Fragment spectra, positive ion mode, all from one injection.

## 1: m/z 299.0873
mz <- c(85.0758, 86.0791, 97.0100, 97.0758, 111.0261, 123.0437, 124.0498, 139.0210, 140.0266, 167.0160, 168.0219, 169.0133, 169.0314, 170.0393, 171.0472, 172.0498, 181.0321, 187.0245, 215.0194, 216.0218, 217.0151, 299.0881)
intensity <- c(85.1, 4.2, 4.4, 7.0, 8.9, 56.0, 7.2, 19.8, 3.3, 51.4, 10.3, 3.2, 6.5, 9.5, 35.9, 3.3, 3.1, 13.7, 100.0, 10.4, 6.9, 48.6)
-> Likely formula C13H18N2O2S2 ([M+H]+, ion C13H19N2O2S2+). Eluted at 5.0 min.
Assigned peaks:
- 299.0881 precursor
- 215.0194 C9H11O2S2+
- 187.0245 C8H11OS2+
- 171.0472 C8H11O2S+
- 169.0314 C8H9O2S+
- 167.0160 C8H7O2S+
- 139.0210 C7H7OS+
- 123.0437 C7H7O2+
- 111.0261 C6H7S+
- 97.0758 C5H9N2+
- 97.0100 C5H5S+
- 85.0758 C4H9N2+

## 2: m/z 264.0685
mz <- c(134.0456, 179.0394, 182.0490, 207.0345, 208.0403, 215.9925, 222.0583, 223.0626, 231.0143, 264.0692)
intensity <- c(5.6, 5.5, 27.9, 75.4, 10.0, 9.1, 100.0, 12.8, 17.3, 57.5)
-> Mass differences fit C2H2O to 222.0583. Low-mass fragments fit 134.0456 C5H4N5+. Candidate ion formulas, none certain: C13H14NO3S+, score 0.27. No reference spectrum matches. Eluted at 5.1 min.

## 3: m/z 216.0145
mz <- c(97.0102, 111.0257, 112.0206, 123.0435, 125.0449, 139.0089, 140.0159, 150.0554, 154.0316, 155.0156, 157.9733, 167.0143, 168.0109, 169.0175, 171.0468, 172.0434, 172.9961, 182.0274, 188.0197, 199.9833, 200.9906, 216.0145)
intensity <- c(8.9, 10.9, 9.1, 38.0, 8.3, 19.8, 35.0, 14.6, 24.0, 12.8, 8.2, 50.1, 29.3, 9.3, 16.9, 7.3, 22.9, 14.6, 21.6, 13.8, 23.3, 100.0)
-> Tentative composition C8H10NO2S2+. The call may need more than this one scan. Eluted at 5.1 min.
Assigned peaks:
- 216.0145 precursor
- 200.9906 C7H7NO2S2+•
- 199.9833 C7H6NO2S2+
- 188.0197 C7H10NOS2+
- 172.9961 C6H7NOS2+•
- 168.0109 C7H6NO2S+
- 157.9733 C5H4NOS2+
- 155.0156 C7H7O2S+
- 154.0316 C7H8NOS+
- 150.0554 C8H8NO2+
- 140.0159 C6H6NOS+
- 139.0089 C6H5NOS+•
- 123.0435 C7H7O2+
- 112.0206 C5H6NS+
- 111.0257 C6H7S+
- 97.0102 C5H5S+
Structure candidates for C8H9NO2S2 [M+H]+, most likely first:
- 0.06 CSC1=CC(=O)C(N)=C(SC)C1=O (in silico)
- 0.05 CSC1=C(SC)C(=O)C(N)=CC1=O (in silico)
- 0.89 other

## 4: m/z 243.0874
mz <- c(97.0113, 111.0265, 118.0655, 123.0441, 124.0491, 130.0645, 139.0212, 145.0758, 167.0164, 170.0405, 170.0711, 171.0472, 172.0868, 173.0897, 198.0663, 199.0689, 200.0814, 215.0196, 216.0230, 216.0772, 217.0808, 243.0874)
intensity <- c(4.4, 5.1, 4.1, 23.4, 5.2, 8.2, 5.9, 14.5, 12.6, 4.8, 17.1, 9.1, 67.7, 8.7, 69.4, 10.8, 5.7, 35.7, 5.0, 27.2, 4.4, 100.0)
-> Mass differences fit HCN to 216.0772, CH3NO to 198.0663. Low-mass fragments fit 145.0758 C9H9N2+, 130.0645 C9H8N+, 123.0441 C7H7O2+, 118.0655 C8H8N+. Formula: undetermined. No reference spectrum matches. Eluted at 5.4 min.

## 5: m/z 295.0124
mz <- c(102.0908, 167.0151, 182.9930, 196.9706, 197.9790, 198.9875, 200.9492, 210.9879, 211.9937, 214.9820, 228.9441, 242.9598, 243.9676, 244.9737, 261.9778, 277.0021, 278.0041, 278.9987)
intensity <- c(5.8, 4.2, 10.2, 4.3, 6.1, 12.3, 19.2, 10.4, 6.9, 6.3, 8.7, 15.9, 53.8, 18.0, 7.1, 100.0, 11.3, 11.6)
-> Mass differences fit H2O to 277.0021. Candidate ion formulas, none certain: C9H13O7P2+, score 0.57. The first would be C9H12O7P2 as [M+H]+. Assuming C9H13O7P2+: fragment formulas: 277.0021 C9H11O6P2+, 242.9598 C8H5O5P2+. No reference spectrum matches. Eluted at 5.6 min.

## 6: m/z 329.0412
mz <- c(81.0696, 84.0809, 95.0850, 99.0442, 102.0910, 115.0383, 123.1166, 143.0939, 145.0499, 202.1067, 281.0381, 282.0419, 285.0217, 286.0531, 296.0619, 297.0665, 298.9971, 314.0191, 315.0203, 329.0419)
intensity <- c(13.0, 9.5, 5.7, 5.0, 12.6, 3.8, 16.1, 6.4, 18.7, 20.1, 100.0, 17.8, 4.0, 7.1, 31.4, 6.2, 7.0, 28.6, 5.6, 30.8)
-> Mass differences fit CH4S to 281.0381. Low-mass fragments fit 123.1166 C9H15+, 102.0910 C5H12NO+, 99.0442 C5H7O2+, 95.0850 C7H11+, 84.0809 C5H10N+, 81.0696 C6H9+. Candidate ion formulas, none certain: C12H13N2O7S+, score 0.13. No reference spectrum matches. Eluted at 5.8 min.

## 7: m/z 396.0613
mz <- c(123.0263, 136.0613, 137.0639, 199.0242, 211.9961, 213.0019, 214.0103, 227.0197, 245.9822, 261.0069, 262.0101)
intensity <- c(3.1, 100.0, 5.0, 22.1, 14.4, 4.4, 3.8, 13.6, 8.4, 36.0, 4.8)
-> Low-mass fragments fit 136.0613 C5H6N5+. Possible markers: 136.0613 (protonated adenine). Candidate ion formulas, none certain: C14H16N5O5P2+, score 0.18. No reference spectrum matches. Eluted at 6.1 min.

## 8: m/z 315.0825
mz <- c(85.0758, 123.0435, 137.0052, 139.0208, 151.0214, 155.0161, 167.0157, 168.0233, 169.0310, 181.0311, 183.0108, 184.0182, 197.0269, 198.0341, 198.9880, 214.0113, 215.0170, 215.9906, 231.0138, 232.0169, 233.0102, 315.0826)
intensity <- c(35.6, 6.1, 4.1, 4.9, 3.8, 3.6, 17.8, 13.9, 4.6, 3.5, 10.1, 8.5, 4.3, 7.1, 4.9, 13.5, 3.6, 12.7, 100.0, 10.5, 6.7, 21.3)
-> Low-mass fragments fit 123.0435 C7H7O2+, 85.0758 C4H9N2+. Candidate ion formulas, none certain: C13H19N2O3S2+, score 0.37. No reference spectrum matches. Eluted at 6.9 min.

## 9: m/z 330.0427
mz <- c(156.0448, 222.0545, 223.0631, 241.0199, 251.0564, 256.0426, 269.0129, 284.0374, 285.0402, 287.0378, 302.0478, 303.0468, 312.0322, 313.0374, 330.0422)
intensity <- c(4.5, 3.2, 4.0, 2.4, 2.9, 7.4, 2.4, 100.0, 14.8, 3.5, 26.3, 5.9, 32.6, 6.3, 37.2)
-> Mass differences fit H2O to 312.0322, CO to 302.0478, CH2O2 to 284.0374. Formula: undetermined. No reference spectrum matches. Eluted at 7.2 min.

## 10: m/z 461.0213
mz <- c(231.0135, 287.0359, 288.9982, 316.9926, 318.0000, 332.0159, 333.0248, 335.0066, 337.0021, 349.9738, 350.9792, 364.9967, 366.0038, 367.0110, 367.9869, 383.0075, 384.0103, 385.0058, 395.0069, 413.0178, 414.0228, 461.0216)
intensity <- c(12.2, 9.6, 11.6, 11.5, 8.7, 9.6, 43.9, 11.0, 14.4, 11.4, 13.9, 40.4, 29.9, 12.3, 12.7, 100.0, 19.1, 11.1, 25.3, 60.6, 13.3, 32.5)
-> Mass differences fit CH4S to 413.0178. Candidate ion formulas, none certain: C18H13N4O7S2+, score 0.08. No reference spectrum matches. Eluted at 7.2 min.

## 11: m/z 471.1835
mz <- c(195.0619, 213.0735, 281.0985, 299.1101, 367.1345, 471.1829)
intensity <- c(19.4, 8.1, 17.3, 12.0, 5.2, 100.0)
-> [M+Na]+ of C20H32O11, probably CC(O)CC(=O)OC(C)CC(=O)OC(C)CC(=O)OC(C)CC(=O)OC(C)CC(=O)O. Eluted at 7.4 min.
Assigned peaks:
- 471.1829 precursor
- 367.1345 C16H24NaO8+
- 281.0985 C12H18NaO6+
- 213.0735 C8H14NaO5+
- 195.0619 C8H12NaO4+
Structure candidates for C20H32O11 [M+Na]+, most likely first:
- 0.78 CC(O)CC(=O)OC(C)CC(=O)OC(C)CC(=O)OC(C)CC(=O)OC(C)CC(=O)O
- 0.22 other

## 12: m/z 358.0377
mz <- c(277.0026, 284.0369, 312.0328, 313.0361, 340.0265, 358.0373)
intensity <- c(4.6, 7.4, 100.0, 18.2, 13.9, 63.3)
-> Mass differences fit H2O to 340.0265, CH2O2 to 312.0328. Formula: undetermined. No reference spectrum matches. Eluted at 7.8 min.

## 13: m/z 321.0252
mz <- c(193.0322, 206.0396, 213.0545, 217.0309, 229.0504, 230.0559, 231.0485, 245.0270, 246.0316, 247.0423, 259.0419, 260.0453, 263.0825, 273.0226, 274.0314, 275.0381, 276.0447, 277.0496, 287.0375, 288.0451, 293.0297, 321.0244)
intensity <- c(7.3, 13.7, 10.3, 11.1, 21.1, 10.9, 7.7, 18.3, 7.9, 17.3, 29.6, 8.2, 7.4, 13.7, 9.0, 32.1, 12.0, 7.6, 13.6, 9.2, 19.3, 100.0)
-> Reads as metal adduct ion. Eluted at 8.4 min.

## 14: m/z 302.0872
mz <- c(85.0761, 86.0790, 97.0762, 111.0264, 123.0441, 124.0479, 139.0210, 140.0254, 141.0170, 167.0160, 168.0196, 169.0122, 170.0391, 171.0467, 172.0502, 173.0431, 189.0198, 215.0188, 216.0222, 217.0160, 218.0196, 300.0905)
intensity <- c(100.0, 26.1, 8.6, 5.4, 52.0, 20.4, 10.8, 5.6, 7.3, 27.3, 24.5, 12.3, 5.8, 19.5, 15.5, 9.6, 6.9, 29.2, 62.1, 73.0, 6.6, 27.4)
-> Low-mass fragments fit 123.0441 C7H7O2+, 97.0762 C5H9N2+, 85.0761 C4H9N2+. Formula: undetermined. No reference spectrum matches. Eluted at 8.6 min.

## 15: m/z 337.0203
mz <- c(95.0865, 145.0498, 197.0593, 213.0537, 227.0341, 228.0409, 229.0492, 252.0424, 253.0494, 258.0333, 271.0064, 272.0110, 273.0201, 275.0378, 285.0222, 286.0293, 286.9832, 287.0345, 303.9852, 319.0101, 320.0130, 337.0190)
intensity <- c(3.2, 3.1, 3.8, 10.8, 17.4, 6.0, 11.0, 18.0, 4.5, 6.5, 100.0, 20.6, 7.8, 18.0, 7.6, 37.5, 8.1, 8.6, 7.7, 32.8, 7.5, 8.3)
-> Mass differences fit H2O to 319.0101. Formula: undetermined. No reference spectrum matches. Eluted at 8.6 min.

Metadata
Organism or sample type: Burkholderia cenocepacia
Acquired on: impact II
Genotype: hmgA mutant (pyomelanin-producing)
Medium: M9 minimal medium
Method: positive mode, impact II
Strain: K56-2
Extract: ethyl acetate
Study: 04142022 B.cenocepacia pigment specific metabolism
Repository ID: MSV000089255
